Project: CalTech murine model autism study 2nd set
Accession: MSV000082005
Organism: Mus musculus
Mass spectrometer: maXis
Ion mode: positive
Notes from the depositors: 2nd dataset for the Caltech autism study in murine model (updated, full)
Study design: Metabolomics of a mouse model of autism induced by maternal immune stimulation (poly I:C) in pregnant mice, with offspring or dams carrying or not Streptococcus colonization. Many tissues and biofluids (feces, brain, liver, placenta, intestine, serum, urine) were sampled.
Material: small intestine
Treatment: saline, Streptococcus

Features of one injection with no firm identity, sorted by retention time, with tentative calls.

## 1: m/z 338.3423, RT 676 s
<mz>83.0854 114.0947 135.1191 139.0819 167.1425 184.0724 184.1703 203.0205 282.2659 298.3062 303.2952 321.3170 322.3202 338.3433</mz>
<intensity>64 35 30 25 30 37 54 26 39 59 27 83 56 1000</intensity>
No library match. No confident formula. Mass differences fit NH3 to 321.3170. Low-mass fragments fit 83.0854 C6H11+.

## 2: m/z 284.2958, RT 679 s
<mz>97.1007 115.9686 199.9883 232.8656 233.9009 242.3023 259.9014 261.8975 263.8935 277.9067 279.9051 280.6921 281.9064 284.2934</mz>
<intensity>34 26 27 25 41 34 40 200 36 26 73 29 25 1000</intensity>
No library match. No confident formula. Low-mass fragments fit 97.1007 C7H13+.

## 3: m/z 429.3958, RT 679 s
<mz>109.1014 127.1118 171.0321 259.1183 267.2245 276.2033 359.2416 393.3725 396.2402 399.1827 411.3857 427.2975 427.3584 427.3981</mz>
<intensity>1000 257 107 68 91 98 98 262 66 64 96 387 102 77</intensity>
Ion formula probably C26H53O4+.
Peak formulas, by exact mass: 109.1014 C8H13+; 127.1118 C8H15O+; 393.3725 C26H49O2+ loss of 2 H2O; 411.3857 C26H51O3+ loss of H2O

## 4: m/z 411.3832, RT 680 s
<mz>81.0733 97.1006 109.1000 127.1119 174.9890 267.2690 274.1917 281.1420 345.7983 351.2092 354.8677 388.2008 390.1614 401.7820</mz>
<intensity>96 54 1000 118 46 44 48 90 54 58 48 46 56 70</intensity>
Ion formula probably C26H51O3+.

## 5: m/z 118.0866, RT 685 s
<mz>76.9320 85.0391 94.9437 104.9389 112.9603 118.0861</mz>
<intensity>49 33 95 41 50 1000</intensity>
Ion formula C5H12NO2+; adduct and structure open.

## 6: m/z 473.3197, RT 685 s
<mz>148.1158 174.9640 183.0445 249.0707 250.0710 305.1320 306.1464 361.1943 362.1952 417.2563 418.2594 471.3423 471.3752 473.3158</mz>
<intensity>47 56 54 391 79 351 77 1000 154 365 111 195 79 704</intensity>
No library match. Ranked ion formulas (unconfirmed): C28H45N2O2S+ (score 0.16, explains 53%). Mass differences fit C4H8 to 417.2563.

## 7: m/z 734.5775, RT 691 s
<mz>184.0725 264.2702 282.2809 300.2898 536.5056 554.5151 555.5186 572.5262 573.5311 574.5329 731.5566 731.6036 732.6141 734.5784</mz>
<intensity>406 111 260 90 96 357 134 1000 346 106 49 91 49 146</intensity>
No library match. No confident formula. Mass differences fit C6H10O5 to 572.5262, C6H12O6 to 554.5151.

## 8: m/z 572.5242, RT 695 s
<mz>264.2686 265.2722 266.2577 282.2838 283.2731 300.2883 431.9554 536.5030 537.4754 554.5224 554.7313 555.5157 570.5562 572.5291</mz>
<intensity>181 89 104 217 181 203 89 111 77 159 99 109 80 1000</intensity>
Ion formula probably C34H70NO5+.

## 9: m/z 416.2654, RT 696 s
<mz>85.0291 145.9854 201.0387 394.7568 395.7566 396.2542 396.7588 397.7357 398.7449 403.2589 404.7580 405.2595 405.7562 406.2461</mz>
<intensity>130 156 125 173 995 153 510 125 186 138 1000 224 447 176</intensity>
Ion formula probably C21H38NO7+. Much of the strong signal is not assigned to this ion.

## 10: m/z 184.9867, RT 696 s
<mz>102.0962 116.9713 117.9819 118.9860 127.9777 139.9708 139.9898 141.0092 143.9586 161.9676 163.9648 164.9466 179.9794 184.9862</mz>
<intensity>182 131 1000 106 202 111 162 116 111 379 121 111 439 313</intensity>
Reads as inorganic or metal-containing ion.

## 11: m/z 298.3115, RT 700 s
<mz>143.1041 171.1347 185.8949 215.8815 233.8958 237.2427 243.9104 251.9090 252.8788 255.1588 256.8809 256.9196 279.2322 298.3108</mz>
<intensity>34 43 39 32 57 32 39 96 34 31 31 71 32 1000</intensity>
Ion formula probably C19H40NO+.

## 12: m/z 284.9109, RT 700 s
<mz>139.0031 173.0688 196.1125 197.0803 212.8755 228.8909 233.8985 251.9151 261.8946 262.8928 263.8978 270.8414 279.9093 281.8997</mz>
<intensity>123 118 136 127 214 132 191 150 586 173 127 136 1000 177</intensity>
Reads as inorganic or metal-containing ion.

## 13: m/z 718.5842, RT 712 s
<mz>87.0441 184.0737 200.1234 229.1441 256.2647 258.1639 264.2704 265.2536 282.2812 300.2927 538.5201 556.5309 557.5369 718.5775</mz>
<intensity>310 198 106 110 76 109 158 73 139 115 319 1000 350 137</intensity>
A weak lead: HexCer 34:0;O3, C40H79NO9, [M+H]+. A better scan would help confirm this.
Peak formulas, by exact mass: 87.0441 C4H7O2+; 184.0737 C9H12O4+•; 229.1441 C12H21O4+; 256.2647 C16H34NO+; 264.2704 C18H34N+; 265.2536 C18H33O+; 282.2812 C18H36NO+; 538.5201 C34H68NO3+; 556.5309 C34H70NO4+; 718.5775 C40H80NO9+ precursor

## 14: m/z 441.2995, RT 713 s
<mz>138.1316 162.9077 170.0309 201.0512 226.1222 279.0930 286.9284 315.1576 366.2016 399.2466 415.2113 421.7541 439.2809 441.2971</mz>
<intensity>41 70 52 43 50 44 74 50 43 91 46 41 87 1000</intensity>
Ion formula probably C26H42NaO4+. A better scan would help confirm this.

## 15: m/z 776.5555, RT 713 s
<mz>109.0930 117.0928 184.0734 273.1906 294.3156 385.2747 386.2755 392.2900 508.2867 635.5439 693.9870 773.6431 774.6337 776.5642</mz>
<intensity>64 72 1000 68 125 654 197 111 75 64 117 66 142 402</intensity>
Ion formula C45H79NO7P+; adduct and structure open. A better scan would help confirm this.
Peak formulas, by exact mass: 184.0734 C5H15NO4P+; 294.3156 C20H40N+; 385.2747 C25H37O3+; 635.5439 C43H71O3+; 776.5642 C45H79NO7P+ precursor

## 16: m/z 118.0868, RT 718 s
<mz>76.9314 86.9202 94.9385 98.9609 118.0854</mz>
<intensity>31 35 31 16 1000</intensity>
Ion formula probably C5H12NO2+.

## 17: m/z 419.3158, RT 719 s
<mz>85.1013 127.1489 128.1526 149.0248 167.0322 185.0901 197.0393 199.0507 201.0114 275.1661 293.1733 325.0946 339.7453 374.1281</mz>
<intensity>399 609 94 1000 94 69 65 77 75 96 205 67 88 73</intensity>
Ion formula C26H43O4+; adduct and structure open. A better scan would help confirm this.

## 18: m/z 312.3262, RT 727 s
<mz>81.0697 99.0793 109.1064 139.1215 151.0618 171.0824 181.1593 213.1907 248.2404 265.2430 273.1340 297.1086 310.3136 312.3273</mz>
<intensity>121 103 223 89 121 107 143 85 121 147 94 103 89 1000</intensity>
Ion formula probably C20H42NO+. A better scan would help confirm this.

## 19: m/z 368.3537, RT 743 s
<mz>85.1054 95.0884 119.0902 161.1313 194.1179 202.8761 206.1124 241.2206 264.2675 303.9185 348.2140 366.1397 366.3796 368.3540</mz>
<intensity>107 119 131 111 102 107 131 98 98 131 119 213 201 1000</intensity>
Ion formula probably C23H46NO2+. A better scan would help confirm this.

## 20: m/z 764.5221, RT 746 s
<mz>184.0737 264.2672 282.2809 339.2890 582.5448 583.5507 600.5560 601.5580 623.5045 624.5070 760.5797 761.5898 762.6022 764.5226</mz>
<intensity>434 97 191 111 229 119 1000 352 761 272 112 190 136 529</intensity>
Ion formula probably C43H75NO8P+.
Peak formulas, by exact mass: 184.0737 C5H15NO4P+; 282.2809 C18H36NO+; 339.2890 C21H39O3+; 623.5045 C41H67O4+; 764.5226 C43H75NO8P+ precursor

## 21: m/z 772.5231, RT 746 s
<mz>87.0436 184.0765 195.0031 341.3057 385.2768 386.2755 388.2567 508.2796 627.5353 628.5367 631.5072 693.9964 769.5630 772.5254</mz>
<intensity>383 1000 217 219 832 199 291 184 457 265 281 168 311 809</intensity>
Ion formula probably C43H76NNaO7P+. Another ion of the same compound would help confirm this.
Peak formulas, by exact mass: 87.0436 C4H7O2+; 184.0765 C12H10NO+; 195.0031 C3H9NaO6P+; 341.3057 C21H41O3+; 508.2796 C25H44NNaO6P+; 631.5072 C41H68NaO3+; 772.5254 C43H76NNaO7P+ precursor

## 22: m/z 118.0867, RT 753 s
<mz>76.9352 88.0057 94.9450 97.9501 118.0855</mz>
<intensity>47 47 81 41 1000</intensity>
Ion formula C5H12NO2+; adduct and structure open.

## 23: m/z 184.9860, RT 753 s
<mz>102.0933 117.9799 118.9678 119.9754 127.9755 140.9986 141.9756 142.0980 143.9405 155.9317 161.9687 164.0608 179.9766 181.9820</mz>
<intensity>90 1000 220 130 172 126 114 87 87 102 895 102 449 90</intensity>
Reads as inorganic or metal-containing ion.

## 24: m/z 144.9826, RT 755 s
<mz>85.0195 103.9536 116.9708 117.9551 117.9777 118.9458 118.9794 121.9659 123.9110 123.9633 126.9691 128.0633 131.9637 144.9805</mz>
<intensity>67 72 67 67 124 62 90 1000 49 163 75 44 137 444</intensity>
Reads as inorganic or metal-containing ion.

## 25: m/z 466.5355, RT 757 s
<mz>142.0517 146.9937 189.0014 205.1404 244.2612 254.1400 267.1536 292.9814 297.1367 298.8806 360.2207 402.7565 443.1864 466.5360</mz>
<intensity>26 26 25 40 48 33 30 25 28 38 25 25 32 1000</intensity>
Ion formula probably C32H68N+.

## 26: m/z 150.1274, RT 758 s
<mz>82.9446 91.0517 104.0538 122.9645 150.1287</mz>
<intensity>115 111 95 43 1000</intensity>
Ion formula probably C10H16N+.

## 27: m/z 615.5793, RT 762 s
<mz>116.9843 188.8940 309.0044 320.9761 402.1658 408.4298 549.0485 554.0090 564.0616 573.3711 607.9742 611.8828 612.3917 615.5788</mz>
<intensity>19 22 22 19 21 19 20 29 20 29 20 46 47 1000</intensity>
Ion formula probably C38H76N2NaO2+. Another ion of the same compound would help confirm this.

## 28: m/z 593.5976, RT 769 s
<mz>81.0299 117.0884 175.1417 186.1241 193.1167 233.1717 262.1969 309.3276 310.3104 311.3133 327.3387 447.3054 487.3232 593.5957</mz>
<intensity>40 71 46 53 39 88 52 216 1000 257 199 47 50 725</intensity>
Likely formula C38H76N2O2 ([M+H]+, ion C38H77N2O2+). A better scan would help confirm this.
Peak formulas, by exact mass: 309.3276 C20H41N2+; 310.3104 C20H40NO+; 327.3387 C20H43N2O+; 593.5957 C38H77N2O2+ precursor
Ranked candidates for C38H76N2O2 [M+H]+: CCCCCCCCCCCCCCCCCC(=O)NCCNC(=O)CCCCCCCCCCCCCCCCC (0.36); CC(C)CCCCCCCCCCCCCCC(=O)NCCNC(=O)CCCCCCCCCCCCCCC(C)C (0.07); none of these (0.57)

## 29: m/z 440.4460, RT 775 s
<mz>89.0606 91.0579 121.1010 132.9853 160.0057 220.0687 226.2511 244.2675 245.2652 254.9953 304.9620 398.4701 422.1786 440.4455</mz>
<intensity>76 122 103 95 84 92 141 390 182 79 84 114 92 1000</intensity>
Ion formula C28H58NO2+; adduct and structure open. A better scan would help confirm this.
